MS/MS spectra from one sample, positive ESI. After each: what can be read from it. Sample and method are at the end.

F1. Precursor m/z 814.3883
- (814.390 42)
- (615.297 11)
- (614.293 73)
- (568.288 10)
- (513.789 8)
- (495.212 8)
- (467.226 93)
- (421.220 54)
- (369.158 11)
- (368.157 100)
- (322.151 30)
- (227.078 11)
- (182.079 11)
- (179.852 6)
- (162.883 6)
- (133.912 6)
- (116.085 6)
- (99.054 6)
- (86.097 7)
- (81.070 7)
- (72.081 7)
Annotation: C44H53N7NaO7+; most likely C44H53N7O7 as [M+Na]+. No structure assigned. Confidence 0.81. It comes off at 291 s.
Fragment ions: 72.081: C4H10N+; 81.070: C6H9+; 86.097: C5H12N+; 814.390: C44H53N7NaO7+ precursor

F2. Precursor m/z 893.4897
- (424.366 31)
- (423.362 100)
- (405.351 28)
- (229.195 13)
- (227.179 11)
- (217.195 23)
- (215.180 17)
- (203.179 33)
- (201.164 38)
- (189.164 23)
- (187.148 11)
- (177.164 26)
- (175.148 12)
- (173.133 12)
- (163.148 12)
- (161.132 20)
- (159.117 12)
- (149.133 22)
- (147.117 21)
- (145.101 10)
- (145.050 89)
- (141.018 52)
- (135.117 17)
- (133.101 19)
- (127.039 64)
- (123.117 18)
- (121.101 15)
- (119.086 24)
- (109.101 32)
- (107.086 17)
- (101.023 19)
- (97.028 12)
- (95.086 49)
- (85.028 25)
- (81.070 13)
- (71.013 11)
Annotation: Ion formula probably C47H73O16+. Confidence 0.72. It comes off at 288 s.
Fragment ions: 71.013: C3H3O2+; 81.070: C6H9+; 85.028: C4H5O2+; 95.086: C7H11+; 97.028: C5H5O2+; 101.023: C4H5O3+; 107.086: C8H11+; 109.101: C8H13+; 119.086: C9H11+; 121.101: C9H13+; 123.117: C9H15+; 127.039: C6H7O3+; 133.101: C10H13+; 135.117: C10H15+; 141.018: C6H5O4+; 145.050: C6H9O4+; 145.101: C11H13+; 147.117: C11H15+; 149.133: C11H17+; 159.117: C12H15+; 161.132: C12H17+; 163.148: C12H19+; 173.133: C13H17+; 175.148: C13H19+; 177.164: C13H21+; 187.148: C14H19+; 189.164: C14H21+; 201.164: C15H21+; 203.179: C15H23+; 215.180: C16H23+; 217.195: C16H25+; 227.179: C17H23+; 229.195: C17H25+; 405.351: C30H45+; 423.362: C30H47O+

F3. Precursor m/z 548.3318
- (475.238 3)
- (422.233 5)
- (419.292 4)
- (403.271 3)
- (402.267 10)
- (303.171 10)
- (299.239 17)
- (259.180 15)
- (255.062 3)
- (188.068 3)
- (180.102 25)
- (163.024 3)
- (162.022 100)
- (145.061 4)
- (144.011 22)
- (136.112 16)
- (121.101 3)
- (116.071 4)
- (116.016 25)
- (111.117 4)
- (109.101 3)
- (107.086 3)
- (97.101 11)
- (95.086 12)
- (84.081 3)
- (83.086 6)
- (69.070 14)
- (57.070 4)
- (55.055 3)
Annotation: Fragments with one fitting formula: 136.112 C9H14N+, 97.101 C7H13+, 95.086 C7H11+, 83.086 C6H11+, 69.070 C5H9+. It comes off at 292 s.

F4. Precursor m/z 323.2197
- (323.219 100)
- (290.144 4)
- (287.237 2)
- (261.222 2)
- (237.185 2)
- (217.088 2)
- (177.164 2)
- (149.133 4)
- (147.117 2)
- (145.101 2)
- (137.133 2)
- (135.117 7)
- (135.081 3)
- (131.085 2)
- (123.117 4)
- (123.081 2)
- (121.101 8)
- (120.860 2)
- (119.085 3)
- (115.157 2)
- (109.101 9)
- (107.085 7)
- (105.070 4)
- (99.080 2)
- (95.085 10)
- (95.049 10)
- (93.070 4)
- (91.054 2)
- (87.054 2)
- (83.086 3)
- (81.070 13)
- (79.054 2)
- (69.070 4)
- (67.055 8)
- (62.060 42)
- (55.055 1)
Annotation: Fragments with one fitting formula: 131.085 C10H11+, 123.117 C9H15+, 121.101 C9H13+, 119.085 C9H11+, 109.101 C8H13+, 107.085 C8H11+, 105.070 C8H9+, 95.085 C7H11+, 93.070 C7H9+, 91.054 C7H7+, 83.086 C6H11+, 81.070 C6H9+, 69.070 C5H9+, 67.055 C5H7+, 62.060 C2H8NO+. It comes off at 289 s.

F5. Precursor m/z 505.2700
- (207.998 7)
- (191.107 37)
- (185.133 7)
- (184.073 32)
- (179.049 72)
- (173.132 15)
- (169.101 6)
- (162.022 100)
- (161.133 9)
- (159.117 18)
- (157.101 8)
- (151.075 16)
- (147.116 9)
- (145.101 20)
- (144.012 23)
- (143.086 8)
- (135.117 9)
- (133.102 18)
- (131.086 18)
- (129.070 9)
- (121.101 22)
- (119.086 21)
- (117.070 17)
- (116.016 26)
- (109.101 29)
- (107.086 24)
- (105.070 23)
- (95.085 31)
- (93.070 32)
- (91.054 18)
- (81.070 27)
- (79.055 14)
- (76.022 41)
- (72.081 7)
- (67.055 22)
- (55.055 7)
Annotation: Fragments with one fitting formula: 173.132 C13H17+, 169.101 C13H13+, 161.133 C12H17+, 159.117 C12H15+, 157.101 C12H13+, 147.116 C11H15+, 145.101 C11H13+, 143.086 C11H11+, 135.117 C10H15+, 133.102 C10H13+, 131.086 C10H11+, 129.070 C10H9+, 121.101 C9H13+, 119.086 C9H11+, 117.070 C9H9+, 109.101 C8H13+, 107.086 C8H11+, 105.070 C8H9+, 95.085 C7H11+, 93.070 C7H9+, 91.054 C7H7+, 81.070 C6H9+, 79.055 C6H7+, 72.081 C4H10N+, 67.055 C5H7+, 55.055 C4H7+. Possible markers: 91.054 (benzyl or tropylium). It comes off at 292 s.

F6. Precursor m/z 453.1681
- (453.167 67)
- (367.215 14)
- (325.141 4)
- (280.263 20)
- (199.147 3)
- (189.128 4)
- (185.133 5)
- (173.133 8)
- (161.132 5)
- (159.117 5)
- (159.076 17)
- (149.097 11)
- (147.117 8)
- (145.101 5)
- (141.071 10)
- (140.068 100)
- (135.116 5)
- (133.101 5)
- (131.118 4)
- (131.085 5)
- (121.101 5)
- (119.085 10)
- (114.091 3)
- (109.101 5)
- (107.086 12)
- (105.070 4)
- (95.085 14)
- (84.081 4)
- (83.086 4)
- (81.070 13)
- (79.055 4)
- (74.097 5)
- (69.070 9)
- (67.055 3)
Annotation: Fragments with one fitting formula: 173.133 C13H17+, 161.132 C12H17+, 159.076 C6H11N2O3+, 149.097 C10H13O+, 147.117 C11H15+, 133.101 C10H13+, 131.085 C10H11+, 121.101 C9H13+, 119.085 C9H11+, 107.086 C8H11+, 95.085 C7H11+, 81.070 C6H9+, 69.070 C5H9+. It comes off at 291 s.

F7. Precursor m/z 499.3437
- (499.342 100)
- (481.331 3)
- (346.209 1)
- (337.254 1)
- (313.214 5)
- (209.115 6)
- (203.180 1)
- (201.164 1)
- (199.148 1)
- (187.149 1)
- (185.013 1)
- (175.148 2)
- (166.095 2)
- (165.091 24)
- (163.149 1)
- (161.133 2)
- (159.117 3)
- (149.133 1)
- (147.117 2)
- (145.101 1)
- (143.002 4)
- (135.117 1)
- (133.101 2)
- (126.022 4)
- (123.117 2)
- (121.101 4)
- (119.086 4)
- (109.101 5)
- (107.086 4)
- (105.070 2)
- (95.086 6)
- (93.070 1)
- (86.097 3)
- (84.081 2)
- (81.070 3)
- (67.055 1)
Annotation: Fragments with one fitting formula: 163.149 C12H19+, 161.133 C12H17+, 159.117 C12H15+, 149.133 C11H17+, 147.117 C11H15+, 145.101 C11H13+, 133.101 C10H13+, 123.117 C9H15+, 121.101 C9H13+, 119.086 C9H11+, 109.101 C8H13+, 107.086 C8H11+, 105.070 C8H9+, 95.086 C7H11+, 93.070 C7H9+, 86.097 C5H12N+, 84.081 C5H10N+, 81.070 C6H9+, 67.055 C5H7+. It comes off at 289 s.

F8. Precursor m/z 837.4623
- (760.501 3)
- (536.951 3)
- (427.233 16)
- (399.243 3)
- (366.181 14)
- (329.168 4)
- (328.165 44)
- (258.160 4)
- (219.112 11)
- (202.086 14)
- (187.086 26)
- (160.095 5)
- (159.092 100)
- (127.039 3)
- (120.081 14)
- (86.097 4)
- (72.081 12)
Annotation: Fragments with one fitting formula: 159.092 C10H11N2+, 120.081 C8H10N+, 72.081 C4H10N+. Possible markers: 159.092 (tryptophan immonium). It comes off at 292 s.

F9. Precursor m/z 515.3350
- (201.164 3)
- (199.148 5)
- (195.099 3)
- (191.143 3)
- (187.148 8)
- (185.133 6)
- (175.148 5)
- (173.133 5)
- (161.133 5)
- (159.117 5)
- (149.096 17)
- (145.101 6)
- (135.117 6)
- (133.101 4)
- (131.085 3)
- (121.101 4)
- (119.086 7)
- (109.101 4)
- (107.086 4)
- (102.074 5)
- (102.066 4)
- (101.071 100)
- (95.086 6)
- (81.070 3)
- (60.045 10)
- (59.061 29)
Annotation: The ion is C31H47O6+. A better scan would help confirm this. Some main peaks are unassigned, so the spectrum may be mixed. It comes off at 289 s.

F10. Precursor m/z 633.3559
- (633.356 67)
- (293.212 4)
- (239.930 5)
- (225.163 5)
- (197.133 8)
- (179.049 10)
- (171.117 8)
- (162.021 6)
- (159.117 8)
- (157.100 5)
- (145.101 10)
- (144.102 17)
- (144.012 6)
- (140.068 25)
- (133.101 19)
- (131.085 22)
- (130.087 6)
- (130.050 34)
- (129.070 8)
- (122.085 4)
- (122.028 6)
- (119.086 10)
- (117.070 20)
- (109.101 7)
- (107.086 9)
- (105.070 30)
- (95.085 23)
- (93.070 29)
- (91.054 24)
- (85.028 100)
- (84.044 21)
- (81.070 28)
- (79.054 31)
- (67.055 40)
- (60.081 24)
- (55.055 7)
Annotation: Fragments with one fitting formula: 171.117 C13H15+, 159.117 C12H15+, 157.100 C12H13+, 145.101 C11H13+, 133.101 C10H13+, 131.085 C10H11+, 130.087 C6H12NO2+, 130.050 C5H8NO3+, 129.070 C10H9+, 119.086 C9H11+, 117.070 C9H9+, 109.101 C8H13+, 107.086 C8H11+, 105.070 C8H9+, 95.085 C7H11+, 93.070 C7H9+, 91.054 C7H7+, 85.028 C4H5O2+, 84.044 C4H6NO+, 81.070 C6H9+, 79.054 C6H7+, 67.055 C5H7+, 60.081 C3H10N+, 55.055 C4H7+. Possible markers: 91.054 (benzyl or tropylium), 85.028 (the acylcarnitine marker), 84.044 (glutamate or glutamine fragment). It comes off at 289 s.

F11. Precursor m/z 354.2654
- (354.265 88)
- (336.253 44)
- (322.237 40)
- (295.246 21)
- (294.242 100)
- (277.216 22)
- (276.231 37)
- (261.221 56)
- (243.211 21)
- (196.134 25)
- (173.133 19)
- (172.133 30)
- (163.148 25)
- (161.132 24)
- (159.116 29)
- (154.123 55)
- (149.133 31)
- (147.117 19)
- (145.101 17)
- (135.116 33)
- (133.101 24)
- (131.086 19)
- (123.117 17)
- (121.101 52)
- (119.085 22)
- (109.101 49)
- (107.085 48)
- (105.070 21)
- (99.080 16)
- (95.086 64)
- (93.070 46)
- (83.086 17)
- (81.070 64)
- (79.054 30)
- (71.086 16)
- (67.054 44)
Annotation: C20H36NO4+; most likely C20H35NO4 as [M+H]+. No structure assigned. Confidence 0.77. It comes off at 291 s.
Fragment ions: 67.054: C5H7+; 71.086: C5H11+; 79.054: C6H7+; 81.070: C6H9+; 83.086: C6H11+; 93.070: C7H9+; 95.086: C7H11+; 99.080: C6H11O+; 105.070: C8H9+; 107.085: C8H11+; 109.101: C8H13+; 119.085: C9H11+; 121.101: C9H13+; 123.117: C9H15+; 131.086: C10H11+; 133.101: C10H13+; 135.116: C10H15+; 145.101: C11H13+; 147.117: C11H15+; 149.133: C11H17+; 154.123: C9H16NO+; 159.116: C12H15+; 161.132: C12H17+; 163.148: C12H19+; 172.133: C9H18NO2+; 173.133: C13H17+; 196.134: C11H18NO2+; 243.211: C18H27+; 261.221: C18H29O+; 276.231: C18H30NO+; 277.216: C18H29O2+; 294.242: C18H32NO2+; 322.237: C19H32NO3+; 336.253: C20H34NO3+; 354.265: C20H36NO4+ precursor

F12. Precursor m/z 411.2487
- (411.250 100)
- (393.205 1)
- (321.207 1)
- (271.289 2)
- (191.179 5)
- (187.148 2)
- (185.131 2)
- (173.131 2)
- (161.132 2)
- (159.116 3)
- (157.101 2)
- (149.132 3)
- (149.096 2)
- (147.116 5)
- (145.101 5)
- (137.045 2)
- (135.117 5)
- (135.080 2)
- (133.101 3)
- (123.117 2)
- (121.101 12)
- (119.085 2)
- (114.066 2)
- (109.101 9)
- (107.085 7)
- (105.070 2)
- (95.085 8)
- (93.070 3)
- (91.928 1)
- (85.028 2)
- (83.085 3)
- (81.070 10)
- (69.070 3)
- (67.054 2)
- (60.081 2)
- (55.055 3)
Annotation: Ranked ion formulas (unconfirmed): C21H35N2O6+ (score 0.40, explains 100%). Fragments with one fitting formula: 161.132 C12H17+, 159.116 C12H15+, 157.101 C12H13+, 149.132 C11H17+, 147.116 C11H15+, 145.101 C11H13+, 135.117 C10H15+, 133.101 C10H13+, 123.117 C9H15+, 121.101 C9H13+, 119.085 C9H11+, 114.066 C4H8N3O+, 109.101 C8H13+, 107.085 C8H11+, 105.070 C8H9+, 95.085 C7H11+, 93.070 C7H9+, 85.028 C4H5O2+, 83.085 C6H11+, 81.070 C6H9+, 69.070 C5H9+, 67.054 C5H7+, 60.081 C3H10N+, 55.055 C4H7+. Possible markers: 85.028 (the acylcarnitine marker). It comes off at 289 s.

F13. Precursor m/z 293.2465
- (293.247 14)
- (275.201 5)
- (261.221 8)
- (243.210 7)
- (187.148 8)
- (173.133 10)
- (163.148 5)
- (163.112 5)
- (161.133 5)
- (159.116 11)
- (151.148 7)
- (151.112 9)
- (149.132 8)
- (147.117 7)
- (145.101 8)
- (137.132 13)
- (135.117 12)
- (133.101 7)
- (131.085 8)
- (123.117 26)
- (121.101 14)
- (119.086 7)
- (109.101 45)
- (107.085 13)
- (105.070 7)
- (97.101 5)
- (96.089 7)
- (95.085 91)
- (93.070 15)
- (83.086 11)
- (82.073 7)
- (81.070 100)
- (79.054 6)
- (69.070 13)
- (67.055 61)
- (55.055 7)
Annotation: A weak lead: FA 18:3 methyl ester, C19H32O2, [M+H]+. Confidence 0.59. It comes off at 288 s.
Fragment ions: 55.055: C4H7+; 67.055: C5H7+; 69.070: C5H9+; 79.054: C6H7+; 81.070: C6H9+; 83.086: C6H11+; 93.070: C7H9+; 95.085: C7H11+; 97.101: C7H13+; 105.070: C8H9+; 107.085: C8H11+; 109.101: C8H13+; 119.086: C9H11+; 121.101: C9H13+; 123.117: C9H15+; 131.085: C10H11+; 133.101: C10H13+; 135.117: C10H15+; 137.132: C10H17+; 145.101: C11H13+; 147.117: C11H15+; 149.132: C11H17+; 151.112: C10H15O+; 151.148: C11H19+; 159.116: C12H15+; 161.133: C12H17+; 163.112: C11H15O+; 163.148: C12H19+; 243.210: C18H27+; 261.221: C18H29O+; 293.247: C19H33O2+ precursor

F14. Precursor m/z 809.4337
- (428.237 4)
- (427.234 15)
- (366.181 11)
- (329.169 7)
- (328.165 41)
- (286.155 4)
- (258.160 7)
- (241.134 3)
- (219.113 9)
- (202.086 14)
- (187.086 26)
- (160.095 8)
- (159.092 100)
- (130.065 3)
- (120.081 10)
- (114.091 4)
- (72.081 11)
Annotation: Ion formula probably C44H57N8O7+. Confidence 0.75. It comes off at 290 s.
Fragment ions: 72.081: C4H10N+; 120.081: C8H10N+; 159.092: C10H11N2+; 187.086: C11H11N2O+; 202.086: C12H12NO2+; 219.113: C12H15N2O2+; 258.160: C15H20N3O+; 328.165: C18H22N3O3+; 366.181: C21H24N3O3+

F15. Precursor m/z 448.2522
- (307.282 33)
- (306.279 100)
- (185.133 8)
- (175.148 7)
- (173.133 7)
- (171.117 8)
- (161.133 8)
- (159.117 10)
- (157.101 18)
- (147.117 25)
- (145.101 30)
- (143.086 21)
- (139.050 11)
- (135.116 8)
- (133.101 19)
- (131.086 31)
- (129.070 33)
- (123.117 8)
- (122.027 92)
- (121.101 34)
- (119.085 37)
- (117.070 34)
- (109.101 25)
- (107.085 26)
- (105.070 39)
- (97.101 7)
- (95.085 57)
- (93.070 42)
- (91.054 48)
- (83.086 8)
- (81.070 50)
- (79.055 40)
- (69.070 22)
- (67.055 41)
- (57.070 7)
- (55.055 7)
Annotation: Ranked ion formulas (unconfirmed): C25H38NO4S+ (score 0.60, explains 95%). The first would be C25H37NO4S as [M+H]+. Assuming C25H38NO4S+: assigned ions: 185.133 C14H17+, 175.148 C13H19+, 173.133 C13H17+, 171.117 C13H15+, 161.133 C12H17+, 159.117 C12H15+, 157.101 C12H13+, 147.117 C11H15+, 145.101 C11H13+, 143.086 C11H11+, 135.116 C10H15+, 133.101 C10H13+, 131.086 C10H11+, 129.070 C10H9+, 123.117 C9H15+, 122.027 C3H8NO2S+, 121.101 C9H13+, 119.085 C9H11+, 117.070 C9H9+, 109.101 C8H13+, 107.085 C8H11+, 105.070 C8H9+, 97.101 C7H13+, 95.085 C7H11+, 93.070 C7H9+, 91.054 C7H7+, 83.086 C6H11+, 81.070 C6H9+, 79.055 C6H7+, 69.070 C5H9+, 67.055 C5H7+, 57.070 C4H9+, 55.055 C4H7+. It comes off at 293 s.

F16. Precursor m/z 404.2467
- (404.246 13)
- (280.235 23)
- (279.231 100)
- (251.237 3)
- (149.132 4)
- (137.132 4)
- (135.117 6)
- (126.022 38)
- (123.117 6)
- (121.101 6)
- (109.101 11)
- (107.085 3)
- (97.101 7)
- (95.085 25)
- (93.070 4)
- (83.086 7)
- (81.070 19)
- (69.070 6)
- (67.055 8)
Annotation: Ion formula probably C20H38NO5S+. Confidence 0.68. It comes off at 293 s.
Fragment ions: 67.055: C5H7+; 69.070: C5H9+; 81.070: C6H9+; 83.086: C6H11+; 95.085: C7H11+; 97.101: C7H13+; 109.101: C8H13+; 121.101: C9H13+; 123.117: C9H15+; 126.022: C2H8NO3S+; 135.117: C10H15+; 137.132: C10H17+; 279.231: C18H31O2+; 404.246: C20H38NO5S+ precursor

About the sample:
Organism: Mus musculus
Instrument: Q Exactive
Preparation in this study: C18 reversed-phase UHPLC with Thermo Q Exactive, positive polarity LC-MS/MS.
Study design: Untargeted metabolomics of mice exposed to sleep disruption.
Sample metadata: strain: C57BL/6N; method: C18 reversed-phase UHPLC, positive mode, Q Exactive; treatment: sleep disruption (group not specified)
Dataset: ONR MouseStudy
